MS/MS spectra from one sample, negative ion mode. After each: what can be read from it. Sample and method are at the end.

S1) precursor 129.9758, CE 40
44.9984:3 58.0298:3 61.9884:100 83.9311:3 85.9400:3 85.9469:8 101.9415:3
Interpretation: Probably not a sample metabolite as such: salt cluster ion, CHNO5Na-. Confidence 0.97. RT = 0.7 min

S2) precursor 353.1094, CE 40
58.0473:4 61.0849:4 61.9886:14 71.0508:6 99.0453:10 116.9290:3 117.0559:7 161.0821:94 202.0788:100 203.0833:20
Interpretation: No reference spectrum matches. Formula: undetermined. Small ions: 161.0821 C7H13O4-, 117.0559 C5H9O3-, 99.0453 C5H7O2-. RT = 0.7 min

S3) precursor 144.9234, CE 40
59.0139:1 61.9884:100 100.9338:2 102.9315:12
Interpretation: Likely inorganic or metal-containing ion. A better scan would help confirm this. Confidence 0.78. RT = 0.7 min

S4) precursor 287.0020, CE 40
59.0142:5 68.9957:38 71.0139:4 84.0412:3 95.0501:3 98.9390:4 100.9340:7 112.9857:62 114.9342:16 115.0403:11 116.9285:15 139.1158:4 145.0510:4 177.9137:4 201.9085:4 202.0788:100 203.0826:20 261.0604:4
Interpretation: The ion is C8H8NaO10-. Another ion of the same compound would help confirm this. Much of the strong signal is not assigned to this ion. RT = 0.7 min

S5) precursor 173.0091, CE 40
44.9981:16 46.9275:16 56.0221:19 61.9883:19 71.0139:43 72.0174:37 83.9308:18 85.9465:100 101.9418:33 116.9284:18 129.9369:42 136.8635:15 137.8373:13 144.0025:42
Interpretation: Best ion formula, uncertain: C6H5O6-. Much of the strong signal is not assigned to this ion. RT = 0.7 min

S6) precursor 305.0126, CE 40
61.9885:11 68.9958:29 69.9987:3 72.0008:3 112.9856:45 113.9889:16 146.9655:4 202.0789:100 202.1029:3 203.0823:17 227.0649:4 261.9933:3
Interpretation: The ion is C8H8F3O9-. Another ion of the same compound would help confirm this. Much of the strong signal is not assigned to this ion. RT = 0.7 min

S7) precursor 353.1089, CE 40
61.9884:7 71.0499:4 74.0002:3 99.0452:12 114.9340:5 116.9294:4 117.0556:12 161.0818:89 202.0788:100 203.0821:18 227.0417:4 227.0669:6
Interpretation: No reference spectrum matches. Formula: undetermined. Small ions: 161.0818 C7H13O4-, 117.0556 C5H9O3-, 99.0452 C5H7O2-. RT = 0.8 min

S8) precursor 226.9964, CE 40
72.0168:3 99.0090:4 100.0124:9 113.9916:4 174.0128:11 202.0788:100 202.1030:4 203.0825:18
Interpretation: Best ion formula, uncertain: C6H8ClO7-. Another ion of the same compound would help confirm this. Much of the strong signal is not assigned to this ion. RT = 0.8 min

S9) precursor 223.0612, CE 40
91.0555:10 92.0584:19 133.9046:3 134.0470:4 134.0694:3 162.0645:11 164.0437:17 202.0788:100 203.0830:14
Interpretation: Ion C11H11O5-, likely [M-H]- of C11H12O5; structure open. Much of the strong signal is not assigned to this ion. RT = 0.8 min

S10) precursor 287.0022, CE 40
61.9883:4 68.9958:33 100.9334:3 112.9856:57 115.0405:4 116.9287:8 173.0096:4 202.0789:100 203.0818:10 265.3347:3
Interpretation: The ion is C8H8NaO10-. Another ion of the same compound would help confirm this. Much of the strong signal is not assigned to this ion. RT = 0.8 min

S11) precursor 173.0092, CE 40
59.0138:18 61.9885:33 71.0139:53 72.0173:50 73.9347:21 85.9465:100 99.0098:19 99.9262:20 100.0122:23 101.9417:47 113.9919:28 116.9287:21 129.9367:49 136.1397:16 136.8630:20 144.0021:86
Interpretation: Best ion formula, uncertain: C6H5O6-. Much of the strong signal is not assigned to this ion. RT = 0.8 min

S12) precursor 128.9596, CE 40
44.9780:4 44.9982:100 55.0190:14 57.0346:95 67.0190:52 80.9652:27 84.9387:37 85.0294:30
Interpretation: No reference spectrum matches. Formula: undetermined. The spectrum may be mixed. RT = 0.8 min

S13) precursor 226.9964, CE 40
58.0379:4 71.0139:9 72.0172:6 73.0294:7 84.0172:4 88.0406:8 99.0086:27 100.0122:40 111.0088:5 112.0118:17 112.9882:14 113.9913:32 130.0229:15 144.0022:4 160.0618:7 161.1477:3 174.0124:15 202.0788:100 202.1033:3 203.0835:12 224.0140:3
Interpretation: Best ion formula, uncertain: C6H8ClO7-. Another ion of the same compound would help confirm this. Much of the strong signal is not assigned to this ion. RT = 0.8 min

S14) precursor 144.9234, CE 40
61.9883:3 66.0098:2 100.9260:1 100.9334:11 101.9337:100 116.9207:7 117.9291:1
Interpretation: Likely inorganic or metal-containing ion. Confidence 0.80. RT = 0.8 min

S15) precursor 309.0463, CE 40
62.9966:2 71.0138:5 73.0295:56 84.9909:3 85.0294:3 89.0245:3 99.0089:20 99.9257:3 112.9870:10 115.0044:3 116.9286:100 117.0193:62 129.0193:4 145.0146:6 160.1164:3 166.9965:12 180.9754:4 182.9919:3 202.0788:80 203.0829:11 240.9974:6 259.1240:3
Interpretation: Best ion formula, uncertain: C10H13O11-. A better scan would help confirm this. Much of the strong signal is not assigned to this ion. The spectrum may be mixed. RT = 0.8 min

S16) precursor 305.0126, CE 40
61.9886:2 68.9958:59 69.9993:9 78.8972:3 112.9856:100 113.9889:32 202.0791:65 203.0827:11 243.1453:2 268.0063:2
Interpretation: Ion C8H8F3O9-, likely [M+CF3COO]- of C6H8O7; structure open. Another ion of the same compound would help confirm this. Confidence 0.90. RT = 0.8 min.
Annotated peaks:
- 112.9856: C2F3O2- loss of C6H8O7
- 68.9958: CF3-

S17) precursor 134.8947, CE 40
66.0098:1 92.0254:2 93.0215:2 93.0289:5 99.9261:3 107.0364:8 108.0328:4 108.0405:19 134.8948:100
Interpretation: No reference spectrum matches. Formula: undetermined. The spectrum may be mixed. RT = 0.8 min

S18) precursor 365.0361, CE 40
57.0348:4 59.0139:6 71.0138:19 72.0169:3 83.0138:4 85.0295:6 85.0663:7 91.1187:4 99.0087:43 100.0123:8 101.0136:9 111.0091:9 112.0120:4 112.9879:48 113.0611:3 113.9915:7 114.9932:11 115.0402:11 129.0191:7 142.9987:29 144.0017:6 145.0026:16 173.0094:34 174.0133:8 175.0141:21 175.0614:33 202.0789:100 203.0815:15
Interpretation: Best ion formula, uncertain: C12H13O13-. Another ion of the same compound would help confirm this. RT = 0.9 min

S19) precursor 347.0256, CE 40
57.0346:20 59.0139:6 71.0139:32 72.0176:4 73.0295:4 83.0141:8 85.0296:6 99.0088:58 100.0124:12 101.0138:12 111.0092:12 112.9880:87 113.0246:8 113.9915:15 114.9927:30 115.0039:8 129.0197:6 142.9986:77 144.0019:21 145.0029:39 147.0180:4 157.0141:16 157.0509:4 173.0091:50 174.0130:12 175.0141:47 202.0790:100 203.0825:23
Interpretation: Best ion formula, uncertain: C12H11O12-. Confidence 0.86. RT = 0.9 min.
Annotated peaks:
- 173.0091: C6H5O6- loss of C6H6O6
- 157.0141: C6H5O5- loss of C6H6O7
- 142.9986: C5H3O5-
- 129.0197: C5H5O4-
- 115.0039: C4H3O4-
- 113.0246: C5H5O3-
- 112.9880: C4HO4-
- 111.0092: C5H3O3-
- 99.0088: C4H3O3-
- 85.0296: C4H5O2-
- 83.0141: C4H3O2-
- 71.0139: C3H3O2-
- 59.0139: C2H3O2-
- 57.0346: C3H5O-

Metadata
Acquired on: Thermo Orbitrap Exploris 240
Study design: Gastrolobium bilobum plants were studied to find the biosynthetic pathway leading to fluoroacetate. Plants were grown with or without sodium fluoride or fed 13C-labelled precursors, and different tissues were extracted and analysed by untargeted HILIC LC-MS.
This injection: run type: pooled QC; treatment factor: No Treatment; tissue factor: Pooled Sample; chromatography: HILIC; Acquity BEH (50 mm length × 2.1 mm i.d. 1.7 µm particle size); material: Plant
Study: Untargeted analysis of Gastrolobium bilobum
Repository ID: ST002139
